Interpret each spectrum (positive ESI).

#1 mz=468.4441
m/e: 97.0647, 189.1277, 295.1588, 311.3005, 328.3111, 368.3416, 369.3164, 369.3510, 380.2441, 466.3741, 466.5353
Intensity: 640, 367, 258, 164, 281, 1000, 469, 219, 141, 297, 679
Tentative composition C29H58NO3+. This scan alone may not settle the call. tR 7.4 min.

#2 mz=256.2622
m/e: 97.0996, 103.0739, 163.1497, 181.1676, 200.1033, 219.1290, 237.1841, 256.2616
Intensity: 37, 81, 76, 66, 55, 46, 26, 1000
Tentative composition C16H34NO+. tR 7.1 min.

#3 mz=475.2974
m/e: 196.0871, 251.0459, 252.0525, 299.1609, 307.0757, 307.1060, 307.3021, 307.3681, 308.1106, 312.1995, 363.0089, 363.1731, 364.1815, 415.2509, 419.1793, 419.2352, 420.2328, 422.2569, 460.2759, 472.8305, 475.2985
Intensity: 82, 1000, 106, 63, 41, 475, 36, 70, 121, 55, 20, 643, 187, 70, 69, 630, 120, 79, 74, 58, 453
ann: -, -, -, -, -, C16H20O4P+, -, -, -, -, -, C20H28O4P+, -, -, -, C24H36O4P+, -, -, -, -, C28H44O4P+ precursor
[M+H]+ of C28H43O4P; best candidate, uncertain: bis(2,4-ditert-butylphenyl) hydrogen phosphate, CC(C)(C)c1ccc(OP(=O)(O)Oc2ccc(C(C)(C)C)cc2C(C)(C)C)c(C(C)(C)C)c1. Likely class: Organic phosphoric acids and derivatives. Estimated probability 0.69. tR 7.1 min.
Structure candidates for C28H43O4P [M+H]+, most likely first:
bis(2,4-ditert-butylphenyl) hydrogen phosphate, CC(C)(C)c1ccc(OP(=O)(O)Oc2ccc(C(C)(C)C)cc2C(C)(C)C)c(C(C)(C)C)c1 (69%)
something else (31%)

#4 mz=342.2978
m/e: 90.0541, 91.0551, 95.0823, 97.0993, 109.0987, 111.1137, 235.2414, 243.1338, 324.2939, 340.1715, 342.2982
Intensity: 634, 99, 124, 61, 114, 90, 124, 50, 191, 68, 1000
ann: C3H8NO2+, -, -, C7H13+, -, -, C17H31+, -, -, -, C20H40NO3+ precursor
Likely formula C20H39NO3 ([M+H]+, ion C20H40NO3+). This scan alone may not settle the call. Estimated probability 0.70. tR 7.2 min.
Structure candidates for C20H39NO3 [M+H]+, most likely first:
Ala-C17:0, CCCCCCCCCCCCCCCCC(=O)NC(C)C(=O)O (in silico) (12%)
something else (88%)

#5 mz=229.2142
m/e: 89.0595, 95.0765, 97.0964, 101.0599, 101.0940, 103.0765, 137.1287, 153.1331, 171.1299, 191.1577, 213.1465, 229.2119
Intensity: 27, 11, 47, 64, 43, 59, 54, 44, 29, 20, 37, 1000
Small ions: 89.0595 C4H9O2+. tR 7.0 min.

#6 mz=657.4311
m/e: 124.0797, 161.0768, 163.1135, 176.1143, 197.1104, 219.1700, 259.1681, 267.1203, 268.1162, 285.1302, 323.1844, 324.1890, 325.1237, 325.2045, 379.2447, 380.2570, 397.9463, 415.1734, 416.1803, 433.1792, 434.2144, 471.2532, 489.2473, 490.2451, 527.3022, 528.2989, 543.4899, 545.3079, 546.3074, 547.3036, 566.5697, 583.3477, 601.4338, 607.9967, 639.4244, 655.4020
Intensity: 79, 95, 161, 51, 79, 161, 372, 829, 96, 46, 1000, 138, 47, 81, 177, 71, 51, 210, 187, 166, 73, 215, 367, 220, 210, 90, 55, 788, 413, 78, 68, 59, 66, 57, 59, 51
ann: -, -, -, -, -, -, C17H23O2+, C14H19O5+, -, C14H21O6+, C18H27O5+, -, -, -, C22H35O5+, -, -, C23H27O7+, -, C23H29O8+, -, -, C27H37O8+, -, C31H43O7+, -, -, C31H45O8+, -, -, -, -, -, -, C39H59O7+, -
[M+H]+ of C39H60O8; best candidate, uncertain: CC(C)(C)c1cc(CCC(=O)OCC(CO)(CO)COC(=O)CCc2cc(C(C)(C)C)c(O)c(C(C)(C)C)c2)cc(C(C)(C)C)c1O. Likely class: Benzene and substituted derivatives. This scan alone may not settle the call. Estimated probability 0.52. tR 7.4 min.
Structure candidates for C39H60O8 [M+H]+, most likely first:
CC(C)(C)c1cc(CCC(=O)OCC(CO)(CO)COC(=O)CCc2cc(C(C)(C)C)c(O)c(C(C)(C)C)c2)cc(C(C)(C)C)c1O (52%)
CC(C)(C)c1cc(CCC(=O)OCC(C)(COC(=O)CCc2cc(C(C)(C)C)c(O)c(C(C)(C)C)c2)C(O)O)cc(C(C)(C)C)c1O (3%)
something else (45%)

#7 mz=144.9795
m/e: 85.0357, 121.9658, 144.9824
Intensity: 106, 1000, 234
Tentative composition C2H7ClO3P+. This scan alone may not settle the call. Much of the strong signal is not assigned to this ion. tR 7.3 min.

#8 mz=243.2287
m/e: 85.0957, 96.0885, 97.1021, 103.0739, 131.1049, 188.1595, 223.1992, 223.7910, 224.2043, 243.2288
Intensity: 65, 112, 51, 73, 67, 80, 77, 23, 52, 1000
Tentative composition C15H31O2+. This scan alone may not settle the call. tR 7.2 min.

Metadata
Organism or sample type: Staphylococcus aureus
Instrument: maXis
Study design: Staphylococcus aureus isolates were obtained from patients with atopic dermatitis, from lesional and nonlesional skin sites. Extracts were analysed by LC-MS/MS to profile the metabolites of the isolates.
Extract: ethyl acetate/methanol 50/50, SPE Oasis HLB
Clinical group: atopic dermatitis
Material: bacterial isolate extract
Data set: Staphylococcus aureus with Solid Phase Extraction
Tags: metabolomics, LC-MS
